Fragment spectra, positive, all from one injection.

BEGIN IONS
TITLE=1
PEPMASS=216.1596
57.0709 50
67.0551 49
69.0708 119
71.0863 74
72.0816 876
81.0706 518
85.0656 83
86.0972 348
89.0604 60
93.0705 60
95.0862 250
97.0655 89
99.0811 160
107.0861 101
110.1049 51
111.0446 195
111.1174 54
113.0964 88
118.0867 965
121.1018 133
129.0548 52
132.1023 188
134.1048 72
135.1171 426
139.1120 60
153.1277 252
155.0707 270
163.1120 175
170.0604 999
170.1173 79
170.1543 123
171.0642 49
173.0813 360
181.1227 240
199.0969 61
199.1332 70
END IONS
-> Composition C11H22NO3+; not identified further. Likely class: Carboxylic acids and derivatives. (p = 1.00). tR 12.5 min.
Peak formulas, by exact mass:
  199.1332 C11H19O3+ loss of NH3
  181.1227 C11H17O2+ loss of H2O + NH3
  170.1543 C10H20NO+ loss of CH2O2
  163.1120 C11H15O+ loss of 2 H2O + NH3
  153.1277 C10H17O+ loss of CH5NO2
  139.1120 C9H15O+ loss of C2H7NO2
  135.1171 C10H15+ loss of CH7NO3
  132.1023 C6H14NO2+ loss of C5H8O
  129.0548 C6H9O3+ loss of C5H13N
  121.1018 C9H13+ loss of C2H9NO3
  118.0867 C5H12NO2+ loss of C6H10O
  113.0964 C7H13O+
  111.1174 C8H15+
  111.0446 C6H7O2+
  107.0861 C8H11+
  99.0811 C6H11O+
  97.0655 C6H9O+
  95.0862 C7H11+
  93.0705 C7H9+
  86.0972 C5H12N+
  85.0656 C5H9O+
  81.0706 C6H9+
  72.0816 C4H10N+
  71.0863 C5H11+
  69.0708 C5H9+
  67.0551 C5H7+
  57.0709 C4H9+

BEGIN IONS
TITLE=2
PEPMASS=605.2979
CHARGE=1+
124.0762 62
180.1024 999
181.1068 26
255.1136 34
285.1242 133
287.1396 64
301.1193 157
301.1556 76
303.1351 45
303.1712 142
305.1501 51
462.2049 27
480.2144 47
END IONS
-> Likely formula C33H40N4O7 ([M+H]+, ion C33H41N4O7+). (p = 0.88). tR 12.5 min.
Peak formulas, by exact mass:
  480.2144 C26H30N3O6+
  305.1501 C16H21N2O4+
  303.1712 C17H23N2O3+
  303.1351 C16H19N2O4+
  301.1556 C17H21N2O3+
  301.1193 C16H17N2O4+
  287.1396 C16H19N2O3+
  285.1242 C16H17N2O3+
  180.1024 C10H14NO2+
  124.0762 C7H10NO+

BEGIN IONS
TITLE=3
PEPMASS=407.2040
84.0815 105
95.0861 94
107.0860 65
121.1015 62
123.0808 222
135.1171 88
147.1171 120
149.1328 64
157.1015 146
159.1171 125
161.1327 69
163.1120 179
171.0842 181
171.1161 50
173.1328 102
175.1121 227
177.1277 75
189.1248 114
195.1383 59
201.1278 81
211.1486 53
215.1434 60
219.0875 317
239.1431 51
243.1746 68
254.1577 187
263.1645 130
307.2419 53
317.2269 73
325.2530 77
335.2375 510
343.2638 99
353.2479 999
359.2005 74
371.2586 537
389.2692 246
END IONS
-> Fragments with one fitting formula: 173.1328 C13H17+, 161.1327 C12H17+, 159.1171 C12H15+, 157.1015 C12H13+, 149.1328 C11H17+, 147.1171 C11H15+, 135.1171 C10H15+, 121.1015 C9H13+, 107.0860 C8H11+, 95.0861 C7H11+, 84.0815 C5H10N+. tR 12.6 min.

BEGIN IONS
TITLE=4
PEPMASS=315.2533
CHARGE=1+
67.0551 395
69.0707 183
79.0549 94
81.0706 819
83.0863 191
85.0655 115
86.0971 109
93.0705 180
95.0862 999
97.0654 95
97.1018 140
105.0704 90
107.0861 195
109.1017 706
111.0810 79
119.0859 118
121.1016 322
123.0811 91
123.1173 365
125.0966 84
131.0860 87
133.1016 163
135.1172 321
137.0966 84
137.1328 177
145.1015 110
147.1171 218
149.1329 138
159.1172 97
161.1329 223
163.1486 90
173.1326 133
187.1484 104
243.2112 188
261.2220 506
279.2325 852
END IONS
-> Precursor loses 2 H2O to 279.2325, 3 H2O to 261.2220. Fragments with one fitting formula: 137.1328 C10H17+, 123.1173 C9H15+, 109.1017 C8H13+, 107.0861 C8H11+, 105.0704 C8H9+, 97.1018 C7H13+, 97.0654 C6H9O+, 95.0862 C7H11+, 93.0705 C7H9+, 86.0971 C5H12N+, 85.0655 C5H9O+, 83.0863 C6H11+, 81.0706 C6H9+, 79.0549 C6H7+, 69.0707 C5H9+, 67.0551 C5H7+. tR 12.6 min.

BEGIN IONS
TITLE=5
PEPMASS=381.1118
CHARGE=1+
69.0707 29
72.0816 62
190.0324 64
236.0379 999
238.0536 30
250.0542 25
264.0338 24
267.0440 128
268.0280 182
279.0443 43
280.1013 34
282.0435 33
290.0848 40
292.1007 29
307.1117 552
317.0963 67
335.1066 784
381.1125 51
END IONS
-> Likely formula C17H20N2O6S ([M+H]+, ion C17H21N2O6S+). (p = 0.85). tR 12.7 min.
Peak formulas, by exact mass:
  381.1125 C17H21N2O6S+ precursor
  335.1066 C16H19N2O4S+ loss of CH2O2
  317.0963 C16H17N2O3S+ loss of CH2O2 + H2O
  307.1117 C15H19N2O3S+ loss of C2H2O3
  290.0848 C15H16NO3S+ loss of C2H5NO3
  279.0443 C12H11N2O4S+
  268.0280 C11H10NO5S+
  267.0440 C11H11N2O4S+
  236.0379 C11H10NO3S+
  190.0324 C10H8NOS+
  72.0816 C4H10N+

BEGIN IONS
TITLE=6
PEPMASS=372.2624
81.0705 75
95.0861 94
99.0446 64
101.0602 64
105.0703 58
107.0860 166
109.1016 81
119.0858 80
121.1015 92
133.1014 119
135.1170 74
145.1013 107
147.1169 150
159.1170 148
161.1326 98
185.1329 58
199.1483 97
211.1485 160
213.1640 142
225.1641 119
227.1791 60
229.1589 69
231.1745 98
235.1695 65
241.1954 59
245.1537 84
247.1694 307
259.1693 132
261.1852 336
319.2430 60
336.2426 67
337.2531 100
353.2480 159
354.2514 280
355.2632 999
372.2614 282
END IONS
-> Precursor loses H2O to 354.2514. Fragments with one fitting formula: 161.1326 C12H17+, 159.1170 C12H15+, 147.1169 C11H15+, 145.1013 C11H13+, 135.1170 C10H15+, 133.1014 C10H13+, 121.1015 C9H13+, 119.0858 C9H11+, 109.1016 C8H13+, 107.0860 C8H11+, 105.0703 C8H9+, 99.0446 C5H7O2+, 95.0861 C7H11+, 81.0705 C6H9+. tR 12.7 min.

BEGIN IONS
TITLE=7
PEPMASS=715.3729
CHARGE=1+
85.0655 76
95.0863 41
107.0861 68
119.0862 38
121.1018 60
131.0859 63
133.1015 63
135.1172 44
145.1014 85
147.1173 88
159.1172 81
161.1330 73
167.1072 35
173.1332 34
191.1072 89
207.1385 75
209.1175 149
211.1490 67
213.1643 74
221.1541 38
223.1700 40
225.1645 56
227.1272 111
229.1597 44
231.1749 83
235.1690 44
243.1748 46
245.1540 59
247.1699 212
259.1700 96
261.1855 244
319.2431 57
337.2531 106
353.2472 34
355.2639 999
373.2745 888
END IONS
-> Formula candidates: C32H59O17+ (96% of fragment height); C39H55O12+ (96% of fragment height). Fragments with one fitting formula: 161.1330 C12H17+, 159.1172 C12H15+, 147.1173 C11H15+, 145.1014 C11H13+, 133.1015 C10H13+, 131.0859 C10H11+, 121.1018 C9H13+, 107.0861 C8H11+, 85.0655 C5H9O+. tR 12.7 min.

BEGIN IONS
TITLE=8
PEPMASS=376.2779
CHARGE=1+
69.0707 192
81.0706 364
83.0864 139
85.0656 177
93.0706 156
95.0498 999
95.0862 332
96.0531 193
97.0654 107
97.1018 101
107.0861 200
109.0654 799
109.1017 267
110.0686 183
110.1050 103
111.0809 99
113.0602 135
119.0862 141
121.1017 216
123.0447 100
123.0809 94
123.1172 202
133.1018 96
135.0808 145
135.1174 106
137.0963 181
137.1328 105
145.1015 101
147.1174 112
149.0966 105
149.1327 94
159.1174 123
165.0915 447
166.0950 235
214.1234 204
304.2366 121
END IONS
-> Fragments with one fitting formula: 159.1174 C12H15+, 149.1327 C11H17+, 147.1174 C11H15+, 145.1015 C11H13+, 137.1328 C10H17+, 135.1174 C10H15+, 133.1018 C10H13+, 123.1172 C9H15+, 123.0447 C7H7O2+, 121.1017 C9H13+, 119.0862 C9H11+, 109.1017 C8H13+, 109.0654 C7H9O+, 107.0861 C8H11+, 97.1018 C7H13+, 97.0654 C6H9O+, 95.0862 C7H11+, 95.0498 C6H7O+, 93.0706 C7H9+, 85.0656 C5H9O+, 83.0864 C6H11+, 81.0706 C6H9+, 69.0707 C5H9+. tR 12.7 min.

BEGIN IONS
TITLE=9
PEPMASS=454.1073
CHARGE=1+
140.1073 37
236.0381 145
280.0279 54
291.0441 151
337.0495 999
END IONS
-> Formula candidates: C22H20N3O6S+ (100% of fragment height). tR 12.8 min.

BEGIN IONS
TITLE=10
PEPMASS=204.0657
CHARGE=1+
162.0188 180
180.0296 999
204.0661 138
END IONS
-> Best ion formula, uncertain: C11H10NO3+. Another ion of the same compound would help confirm this. Much of the strong signal is not assigned to this ion. tR 12.9 min.

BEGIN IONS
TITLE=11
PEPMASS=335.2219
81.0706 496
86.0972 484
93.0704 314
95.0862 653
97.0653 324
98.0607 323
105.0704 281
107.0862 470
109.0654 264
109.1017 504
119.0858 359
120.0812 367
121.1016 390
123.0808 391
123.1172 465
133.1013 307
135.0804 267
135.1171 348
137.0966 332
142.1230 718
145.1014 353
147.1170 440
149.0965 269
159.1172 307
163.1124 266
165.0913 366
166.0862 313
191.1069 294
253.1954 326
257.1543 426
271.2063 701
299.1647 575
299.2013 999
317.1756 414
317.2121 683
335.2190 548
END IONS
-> Precursor loses H2O to 317.2121, 2 H2O to 299.2013, CH2O2 + H2O to 271.2063. Fragments with one fitting formula: 159.1172 C12H15+, 147.1170 C11H15+, 145.1014 C11H13+, 135.1171 C10H15+, 133.1013 C10H13+, 123.1172 C9H15+, 121.1016 C9H13+, 120.0812 C8H10N+, 119.0858 C9H11+, 109.1017 C8H13+, 109.0654 C7H9O+, 107.0862 C8H11+, 105.0704 C8H9+, 98.0607 C5H8NO+, 97.0653 C6H9O+, 95.0862 C7H11+, 93.0704 C7H9+, 86.0972 C5H12N+, 81.0706 C6H9+. Possible markers: 120.0812 (phenylalanine immonium), 86.0972 (leucine or isoleucine immonium). tR 12.9 min.

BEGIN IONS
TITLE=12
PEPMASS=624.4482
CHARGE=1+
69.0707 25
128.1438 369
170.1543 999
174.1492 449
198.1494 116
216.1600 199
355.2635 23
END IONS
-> Formula candidates: C35H62NO8+ (88% of fragment height). Assuming C35H62NO8+: fragment formulas: 216.1600 C11H22NO3+, 198.1494 C11H20NO2+, 174.1492 C9H20NO2+, 170.1543 C10H20NO+, 128.1438 C8H18N+. tR 13.0 min.

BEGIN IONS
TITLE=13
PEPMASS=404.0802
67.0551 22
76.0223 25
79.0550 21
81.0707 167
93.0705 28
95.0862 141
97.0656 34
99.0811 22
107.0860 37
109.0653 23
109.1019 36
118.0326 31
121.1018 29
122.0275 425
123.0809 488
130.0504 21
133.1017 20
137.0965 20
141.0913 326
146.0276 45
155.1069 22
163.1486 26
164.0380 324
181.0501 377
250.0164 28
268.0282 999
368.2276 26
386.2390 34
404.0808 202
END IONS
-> Formula candidates: C19H18NO7S+ (93% of fragment height). Assuming C19H18NO7S+: peaks explained: 268.0282 C11H10NO5S+, 181.0501 C9H9O4+, 164.0380 C5H10NO3S+, 146.0276 C5H8NO2S+, 123.0809 C8H11O+, 122.0275 C3H8NO2S+, 95.0862 C7H11+, 81.0707 C6H9+. tR 13.0 min.

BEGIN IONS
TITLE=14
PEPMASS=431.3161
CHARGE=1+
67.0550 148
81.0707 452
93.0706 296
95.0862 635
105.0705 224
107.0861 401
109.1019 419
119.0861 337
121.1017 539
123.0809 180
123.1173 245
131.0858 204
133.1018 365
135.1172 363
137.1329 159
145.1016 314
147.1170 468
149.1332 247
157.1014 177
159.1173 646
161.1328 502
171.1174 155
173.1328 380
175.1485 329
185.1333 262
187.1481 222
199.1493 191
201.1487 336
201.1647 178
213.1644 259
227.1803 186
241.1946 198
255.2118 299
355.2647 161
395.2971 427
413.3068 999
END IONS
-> Likely CC(CCCC(CO)C(=O)O)C1CCC2C3C(O)CC4CC(O)CCC4(C)C3CC(O)C12C or a close isomer (C27H46O6, [M+H-2H2O]+). Likely class: Steroids and steroid derivatives. (p = 0.88). tR 13.1 min.
Peak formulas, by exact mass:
  413.3068 C27H41O3+ loss of H2O
  395.2971 C27H39O2+ loss of 2 H2O
  355.2647 C24H35O2+ loss of C3H8O2
  255.2118 C19H27+
  227.1803 C17H23+
  213.1644 C16H21+
  201.1647 C15H21+
  201.1487 C11H21O3+
  199.1493 C15H19+
  187.1481 C14H19+
  185.1333 C14H17+
  175.1485 C13H19+
  173.1328 C13H17+
  171.1174 C13H15+
  161.1328 C12H17+
  159.1173 C12H15+
  157.1014 C12H13+
  149.1332 C11H17+
  147.1170 C11H15+
  145.1016 C11H13+
  137.1329 C10H17+
  135.1172 C10H15+
  133.1018 C10H13+
  131.0858 C10H11+
  123.1173 C9H15+
  123.0809 C8H11O+
  121.1017 C9H13+
  119.0861 C9H11+
  109.1019 C8H13+
  107.0861 C8H11+
  105.0705 C8H9+
  95.0862 C7H11+
  93.0706 C7H9+
  81.0707 C6H9+
  67.0550 C5H7+
Candidates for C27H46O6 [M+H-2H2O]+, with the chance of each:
  CC(CCCC(CO)C(=O)O)C1CCC2C3C(O)CC4CC(O)CCC4(C)C3CC(O)C12C: 16%
  CC(CCC(O)C(C)C(=O)O)C1CCC2C3C(O)CC4CC(O)CCC4(C)C3CC(O)C12C: 7%
  CC(CC(O)CC(C)C1CCC2C3C(O)CC4CC(O)CCC4(C)C3CC(O)C12C)C(=O)O: 4%
  other: 73%

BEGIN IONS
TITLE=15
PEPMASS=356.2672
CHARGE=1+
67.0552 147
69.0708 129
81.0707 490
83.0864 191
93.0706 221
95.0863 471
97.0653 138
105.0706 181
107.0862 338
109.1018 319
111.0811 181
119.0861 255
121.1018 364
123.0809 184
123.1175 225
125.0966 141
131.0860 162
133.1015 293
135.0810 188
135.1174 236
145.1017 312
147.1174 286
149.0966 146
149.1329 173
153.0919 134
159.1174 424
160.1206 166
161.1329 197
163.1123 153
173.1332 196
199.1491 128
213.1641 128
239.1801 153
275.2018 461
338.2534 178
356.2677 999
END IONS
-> Best ion formula, uncertain: C24H35O2+. What was isolated is the M+1 isotope of that ion. (p = 0.75). tR 13.2 min.

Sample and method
Organism: Mus musculus
Instrument: Q-Exactive
Study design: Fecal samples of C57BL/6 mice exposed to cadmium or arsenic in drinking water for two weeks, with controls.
Run details: strain: C57BL/6; material: feces; medium: drinking water; method: nanoLC Q-Exactive positive DDA; time: 2 weeks exposure
Project: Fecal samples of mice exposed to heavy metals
